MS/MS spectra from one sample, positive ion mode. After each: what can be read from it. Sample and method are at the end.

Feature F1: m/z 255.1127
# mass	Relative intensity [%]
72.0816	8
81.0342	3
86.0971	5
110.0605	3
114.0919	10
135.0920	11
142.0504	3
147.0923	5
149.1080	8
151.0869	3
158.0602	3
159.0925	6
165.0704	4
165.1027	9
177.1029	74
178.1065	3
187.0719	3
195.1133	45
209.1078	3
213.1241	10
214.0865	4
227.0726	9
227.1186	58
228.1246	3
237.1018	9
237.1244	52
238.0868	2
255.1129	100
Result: Ion formula C15H15N2O2+; adduct and structure open. Another ion of the same compound would help confirm this. Retention time: 8.8 min.

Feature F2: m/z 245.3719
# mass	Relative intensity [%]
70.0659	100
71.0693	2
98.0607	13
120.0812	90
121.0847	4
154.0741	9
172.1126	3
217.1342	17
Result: No formula scored well. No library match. Retention time: 8.8 min.

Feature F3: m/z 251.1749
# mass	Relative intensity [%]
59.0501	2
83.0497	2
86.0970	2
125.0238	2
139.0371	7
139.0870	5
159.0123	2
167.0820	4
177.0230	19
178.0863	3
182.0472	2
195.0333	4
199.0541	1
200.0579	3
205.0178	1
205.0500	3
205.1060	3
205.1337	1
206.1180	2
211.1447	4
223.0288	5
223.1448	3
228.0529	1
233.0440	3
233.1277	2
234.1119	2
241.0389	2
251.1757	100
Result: Mass differences fit C2H4 to 223.1448. By mass alone: 167.0820 C8H11N2O2+, 139.0870 C7H11N2O+, 86.0970 C5H12N+, 83.0497 C5H7O+. No formula scored well. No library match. Retention time: 8.8 min.

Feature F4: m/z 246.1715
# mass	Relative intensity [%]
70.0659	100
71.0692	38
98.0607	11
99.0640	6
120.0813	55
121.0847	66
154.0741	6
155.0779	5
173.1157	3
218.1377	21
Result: By mass alone: 98.0607 C5H8NO+, 70.0659 C4H8N+. Possible markers: 70.0659 (proline immonium). No formula scored well. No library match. Retention time: 8.8 min.

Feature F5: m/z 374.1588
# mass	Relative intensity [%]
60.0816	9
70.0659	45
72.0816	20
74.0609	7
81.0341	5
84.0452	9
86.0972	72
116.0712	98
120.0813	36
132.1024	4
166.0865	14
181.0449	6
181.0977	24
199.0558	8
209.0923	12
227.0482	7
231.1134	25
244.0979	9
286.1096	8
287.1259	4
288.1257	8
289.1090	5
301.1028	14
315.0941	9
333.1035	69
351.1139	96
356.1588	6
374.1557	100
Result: By mass alone: 120.0813 C8H10N+, 116.0712 C5H10NO2+, 86.0972 C5H12N+, 84.0452 C4H6NO+, 74.0609 C3H8NO+, 72.0816 C4H10N+, 70.0659 C4H8N+, 60.0816 C3H10N+. Possible markers: 120.0813 (phenylalanine immonium), 86.0972 (leucine or isoleucine immonium), 70.0659 (proline immonium). No formula scored well. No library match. Retention time: 8.8 min.

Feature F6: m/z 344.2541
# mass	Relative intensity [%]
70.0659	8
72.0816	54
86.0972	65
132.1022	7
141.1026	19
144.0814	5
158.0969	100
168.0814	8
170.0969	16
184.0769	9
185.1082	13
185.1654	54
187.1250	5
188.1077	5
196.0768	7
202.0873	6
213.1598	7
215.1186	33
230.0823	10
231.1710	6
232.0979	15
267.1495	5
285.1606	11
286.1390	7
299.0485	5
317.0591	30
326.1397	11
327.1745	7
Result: Ion formula probably C17H34N3O4+. Retention time: 8.8 min.
Structure candidates for C17H33N3O4 [M+H]+, most likely first: 0.05 Ile-Val-Leu, CCC(C)C(N)C(=O)NC(C(=O)NC(CC(C)C)C(=O)O)C(C)C; 0.03 Leu-Val-Ile, CCC(C)C(NC(=O)C(NC(=O)C(N)CC(C)C)C(C)C)C(=O)O; 0.03 Val-Ile-Leu, CCC(C)C(NC(=O)C(N)C(C)C)C(=O)NC(CC(C)C)C(=O)O; 0.03 Ile-Val-Ile, CCC(C)C(N)C(=O)NC(C(=O)NC(C(=O)O)C(C)CC)C(C)C; 0.86 none of these
Fragment ions: m/z 231.1710 C11H23N2O3+; m/z 213.1598 C11H21N2O2+; m/z 188.1077 C12H14NO+; m/z 185.1654 C10H21N2O+; m/z 185.1082 C12H13N2+; m/z 184.0769 C12H10NO+; m/z 170.0969 C12H12N+; m/z 168.0814 C12H10N+; m/z 158.0969 C11H12N+; m/z 144.0814 C10H10N+; m/z 141.1026 C7H13N2O+; m/z 132.1022 C6H14NO2+; m/z 86.0972 C5H12N+; m/z 72.0816 C4H10N+; m/z 70.0659 C4H8N+

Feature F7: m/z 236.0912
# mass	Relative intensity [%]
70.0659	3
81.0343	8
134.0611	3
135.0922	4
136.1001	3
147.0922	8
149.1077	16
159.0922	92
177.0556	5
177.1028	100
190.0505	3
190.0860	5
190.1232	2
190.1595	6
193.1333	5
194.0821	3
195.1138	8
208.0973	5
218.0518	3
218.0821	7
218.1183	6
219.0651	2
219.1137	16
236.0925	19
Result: Ion formula probably C12H14NO4+. Much of the strong signal is not assigned to this ion. Retention time: 8.8 min.

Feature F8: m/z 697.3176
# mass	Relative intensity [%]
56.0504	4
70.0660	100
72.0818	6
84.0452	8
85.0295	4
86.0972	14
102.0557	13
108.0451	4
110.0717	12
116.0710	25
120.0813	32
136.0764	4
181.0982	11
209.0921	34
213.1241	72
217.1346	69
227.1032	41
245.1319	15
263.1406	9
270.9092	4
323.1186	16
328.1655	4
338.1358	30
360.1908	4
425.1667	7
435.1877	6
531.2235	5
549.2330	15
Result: By mass alone: 120.0813 C8H10N+, 116.0710 C5H10NO2+, 110.0717 C5H8N3+, 102.0557 C4H8NO2+, 86.0972 C5H12N+, 84.0452 C4H6NO+, 70.0660 C4H8N+. Possible markers: 120.0813 (phenylalanine immonium), 70.0660 (proline immonium). No formula scored well. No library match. Retention time: 8.8 min.

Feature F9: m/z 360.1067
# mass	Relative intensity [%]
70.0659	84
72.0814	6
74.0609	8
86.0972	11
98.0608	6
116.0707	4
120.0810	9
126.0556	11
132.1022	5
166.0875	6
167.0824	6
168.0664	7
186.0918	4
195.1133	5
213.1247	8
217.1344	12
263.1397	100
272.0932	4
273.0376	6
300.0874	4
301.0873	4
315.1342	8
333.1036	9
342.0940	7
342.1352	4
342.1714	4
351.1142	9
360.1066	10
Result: Ion formula probably C16H19NNaO7+. Another ion of the same compound would help confirm this. Retention time: 8.8 min.

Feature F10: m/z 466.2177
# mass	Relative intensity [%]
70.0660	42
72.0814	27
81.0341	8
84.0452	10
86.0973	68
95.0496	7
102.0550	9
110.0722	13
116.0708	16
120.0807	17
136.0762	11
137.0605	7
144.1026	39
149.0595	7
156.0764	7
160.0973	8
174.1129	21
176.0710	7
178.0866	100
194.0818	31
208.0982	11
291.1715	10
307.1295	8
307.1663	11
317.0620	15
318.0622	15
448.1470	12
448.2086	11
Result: Mass differences fit H2O to 448.2086. Formula candidates: C22H32N3O8+ (88% of fragment height). The first would be C22H31N3O8 as [M+H]+. Assuming C22H32N3O8+: fragment formulas: 448.2086 C22H30N3O7+, 307.1663 C16H23N2O4+, 307.1295 C15H19N2O5+, 291.1715 C16H23N2O3+, 208.0982 C11H14NO3+, 194.0818 C10H12NO3+, 178.0866 C10H12NO2+, 176.0710 C10H10NO2+, 174.1129 C8H16NO3+, 160.0973 C7H14NO3+, 149.0595 C9H9O2+, 144.1026 C7H14NO2+, 137.0605 C8H9O2+, 136.0762 C8H10NO+, 120.0807 C8H10N+, 116.0708 C5H10NO2+, 110.0722 C5H8N3+, 102.0550 C4H8NO2+, 95.0496 C6H7O+, 86.0973 C5H12N+, 84.0452 C4H6NO+, 81.0341 C5H5O+, 72.0814 C4H10N+, 70.0660 C4H8N+. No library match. Retention time: 8.8 min.

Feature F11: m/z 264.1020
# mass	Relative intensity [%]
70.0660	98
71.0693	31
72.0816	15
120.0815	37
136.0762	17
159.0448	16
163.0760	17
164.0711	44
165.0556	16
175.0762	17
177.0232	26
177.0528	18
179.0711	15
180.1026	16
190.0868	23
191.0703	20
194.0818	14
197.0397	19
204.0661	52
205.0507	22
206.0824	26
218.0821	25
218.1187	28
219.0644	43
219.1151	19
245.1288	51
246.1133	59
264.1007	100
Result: Likely calcium adduct ion: CaC11H18N3O2+. Retention time: 8.8 min.

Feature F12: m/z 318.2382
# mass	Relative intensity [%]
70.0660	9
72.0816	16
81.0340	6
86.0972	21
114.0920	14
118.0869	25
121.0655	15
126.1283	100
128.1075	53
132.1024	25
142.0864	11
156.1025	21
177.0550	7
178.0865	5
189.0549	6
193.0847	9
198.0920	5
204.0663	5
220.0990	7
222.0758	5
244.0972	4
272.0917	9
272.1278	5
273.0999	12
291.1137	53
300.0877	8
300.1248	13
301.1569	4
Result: By mass alone: 156.1025 C8H14NO2+, 132.1024 C6H14NO2+, 128.1075 C7H14NO+, 126.1283 C8H16N+, 118.0869 C5H12NO2+, 114.0920 C6H12NO+, 86.0972 C5H12N+, 81.0340 C5H5O+, 72.0816 C4H10N+, 70.0660 C4H8N+. Possible markers: 86.0972 (leucine or isoleucine immonium). No formula scored well. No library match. Retention time: 8.8 min.

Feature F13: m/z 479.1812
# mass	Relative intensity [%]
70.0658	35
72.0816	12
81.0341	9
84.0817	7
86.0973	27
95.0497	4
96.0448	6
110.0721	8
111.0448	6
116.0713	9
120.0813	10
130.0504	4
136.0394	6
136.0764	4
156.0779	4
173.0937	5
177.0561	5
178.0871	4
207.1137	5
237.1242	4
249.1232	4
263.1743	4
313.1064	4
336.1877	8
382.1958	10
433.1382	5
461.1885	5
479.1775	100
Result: By mass alone: 136.0764 C8H10NO+, 130.0504 C5H8NO3+, 120.0813 C8H10N+, 116.0713 C5H10NO2+, 111.0448 C6H7O2+, 110.0721 C5H8N3+, 96.0448 C5H6NO+, 95.0497 C6H7O+, 86.0973 C5H12N+, 84.0817 C5H10N+, 81.0341 C5H5O+, 72.0816 C4H10N+, 70.0658 C4H8N+. Possible markers: 120.0813 (phenylalanine immonium), 110.0721 (histidine immonium), 86.0973 (leucine or isoleucine immonium). No formula scored well. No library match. Retention time: 8.8 min.

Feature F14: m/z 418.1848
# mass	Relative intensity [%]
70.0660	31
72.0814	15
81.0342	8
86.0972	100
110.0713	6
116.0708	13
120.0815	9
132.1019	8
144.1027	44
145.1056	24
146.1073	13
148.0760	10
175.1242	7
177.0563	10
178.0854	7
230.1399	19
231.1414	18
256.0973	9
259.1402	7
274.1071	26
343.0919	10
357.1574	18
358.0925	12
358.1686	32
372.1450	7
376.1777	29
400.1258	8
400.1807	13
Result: By mass alone: 144.1027 C7H14NO2+, 120.0815 C8H10N+, 116.0708 C5H10NO2+, 110.0713 C5H8N3+, 86.0972 C5H12N+, 81.0342 C5H5O+, 72.0814 C4H10N+, 70.0660 C4H8N+. Possible markers: 86.0972 (leucine or isoleucine immonium), 70.0660 (proline immonium). No formula scored well. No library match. Retention time: 8.8 min.

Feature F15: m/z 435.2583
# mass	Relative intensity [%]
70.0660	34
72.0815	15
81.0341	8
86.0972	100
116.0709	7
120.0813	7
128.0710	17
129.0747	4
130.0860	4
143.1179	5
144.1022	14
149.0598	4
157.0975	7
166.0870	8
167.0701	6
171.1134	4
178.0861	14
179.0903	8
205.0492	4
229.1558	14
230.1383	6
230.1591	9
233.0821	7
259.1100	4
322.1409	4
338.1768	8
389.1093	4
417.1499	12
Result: By mass alone: 128.0710 C6H10NO2+, 120.0813 C8H10N+, 116.0709 C5H10NO2+, 86.0972 C5H12N+, 81.0341 C5H5O+, 72.0815 C4H10N+, 70.0660 C4H8N+. Possible markers: 86.0972 (leucine or isoleucine immonium), 70.0660 (proline immonium). No formula scored well. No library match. Retention time: 8.8 min.

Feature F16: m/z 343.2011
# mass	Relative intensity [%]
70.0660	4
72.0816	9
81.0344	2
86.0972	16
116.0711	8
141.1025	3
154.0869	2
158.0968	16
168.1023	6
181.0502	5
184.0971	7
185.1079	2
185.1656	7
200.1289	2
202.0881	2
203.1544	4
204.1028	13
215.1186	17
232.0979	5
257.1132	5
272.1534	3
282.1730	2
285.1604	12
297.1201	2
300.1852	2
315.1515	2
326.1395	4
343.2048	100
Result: Formula candidates: C20H27N2O3+ (87% of fragment height). The first would be C20H26N2O3 as [M+H]+. Assuming C20H27N2O3+: peaks explained: 285.1604 C17H21N2O2+, 232.0979 C13H14NO3+, 215.1186 C13H15N2O+, 204.1028 C12H14NO2+, 203.1544 C13H19N2+, 202.0881 C12H12NO2+, 200.1289 C10H18NO3+, 185.1656 C10H21N2O+, 185.1079 C12H13N2+, 184.0971 C9H14NO3+, 168.1023 C9H14NO2+, 158.0968 C11H12N+, 154.0869 C8H12NO2+, 141.1025 C7H13N2O+, 116.0711 C5H10NO2+, 86.0972 C5H12N+, 81.0344 C5H5O+, 72.0816 C4H10N+, 70.0660 C4H8N+. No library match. Retention time: 8.8 min.

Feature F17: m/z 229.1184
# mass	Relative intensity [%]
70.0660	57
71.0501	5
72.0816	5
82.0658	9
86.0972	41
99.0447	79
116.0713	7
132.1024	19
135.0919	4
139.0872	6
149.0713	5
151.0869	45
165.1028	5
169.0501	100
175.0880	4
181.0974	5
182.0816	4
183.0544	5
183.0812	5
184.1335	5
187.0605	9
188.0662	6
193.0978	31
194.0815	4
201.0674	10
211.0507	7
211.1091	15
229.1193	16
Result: Ion C10H17N2O4+, likely [M+H]+ of C10H16N2O4; structure open. Retention time: 8.8 min.
Fragment ions: m/z 229.1193 C10H17N2O4+ (precursor); m/z 211.1091 C10H15N2O3+ (loss of H2O); m/z 194.0815 C10H12NO3+ (loss of H2O + NH3); m/z 193.0978 C10H13N2O2+ (loss of 2 H2O); m/z 181.0974 C9H13N2O2+ (loss of CH4O2); m/z 169.0501 C8H9O4+ (loss of C2H8N2); m/z 165.1028 C9H13N2O+ (loss of CH2O2 + H2O); m/z 151.0869 C8H11N2O+ (loss of C2H6O3); m/z 149.0713 C8H9N2O+ (loss of C2H8O3); m/z 139.0872 C7H11N2O+ (loss of C3H6O3); m/z 132.1024 C6H14NO2+ (loss of C4H3NO2); m/z 116.0713 C5H10NO2+; m/z 99.0447 C5H7O2+; m/z 86.0972 C5H12N+; m/z 82.0658 C5H8N+; m/z 72.0816 C4H10N+; m/z 71.0501 C4H7O+; m/z 70.0660 C4H8N+

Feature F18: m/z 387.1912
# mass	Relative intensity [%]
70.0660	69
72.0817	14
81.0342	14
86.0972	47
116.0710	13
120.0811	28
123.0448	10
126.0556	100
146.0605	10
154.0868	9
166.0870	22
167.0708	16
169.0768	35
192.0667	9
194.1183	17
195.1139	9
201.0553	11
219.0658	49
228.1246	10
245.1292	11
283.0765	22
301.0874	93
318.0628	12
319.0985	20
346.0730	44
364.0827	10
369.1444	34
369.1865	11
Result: By mass alone: 154.0868 C8H12NO2+, 126.0556 C6H8NO2+, 123.0448 C7H7O2+, 120.0811 C8H10N+, 116.0710 C5H10NO2+, 86.0972 C5H12N+, 81.0342 C5H5O+, 72.0817 C4H10N+, 70.0660 C4H8N+. Possible markers: 120.0811 (phenylalanine immonium), 86.0972 (leucine or isoleucine immonium), 70.0660 (proline immonium). No formula scored well. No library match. Retention time: 8.8 min.

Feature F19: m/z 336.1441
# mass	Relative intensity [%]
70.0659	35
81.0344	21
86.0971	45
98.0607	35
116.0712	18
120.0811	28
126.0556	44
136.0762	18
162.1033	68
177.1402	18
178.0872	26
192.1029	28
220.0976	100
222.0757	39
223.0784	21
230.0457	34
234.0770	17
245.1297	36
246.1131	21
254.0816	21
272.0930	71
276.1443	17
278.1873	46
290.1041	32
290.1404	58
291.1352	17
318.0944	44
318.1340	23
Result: Ion C17H22NO6+, likely [M+H]+ of C17H21NO6; structure open. Retention time: 8.8 min.
Fragment ions: m/z 318.1340 C17H20NO5+ (loss of H2O); m/z 290.1404 C16H20NO4+ (loss of CH2O2); m/z 290.1041 C15H16NO5+ (loss of C2H6O); m/z 272.0930 C15H14NO4+ (loss of C2H8O2); m/z 254.0816 C15H12NO3+ (loss of C2H10O3); m/z 246.1131 C14H16NO3+ (loss of C3H6O3); m/z 234.0770 C12H12NO4+; m/z 220.0976 C12H14NO3+; m/z 192.1029 C11H14NO2+; m/z 178.0872 C10H12NO2+; m/z 136.0762 C8H10NO+; m/z 126.0556 C6H8NO2+; m/z 120.0811 C8H10N+; m/z 116.0712 C5H10NO2+; m/z 98.0607 C5H8NO+; m/z 86.0971 C5H12N+; m/z 81.0344 C5H5O+; m/z 70.0659 C4H8N+

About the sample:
Source given for the study: cereal vinegar sediment (food)
Instrument: Q Exactive HF-X
Method: positive mode, HSS T3, Q Exactive HF-X
Extract: 80% methanol
Material: cereal vinegar sediment
Title: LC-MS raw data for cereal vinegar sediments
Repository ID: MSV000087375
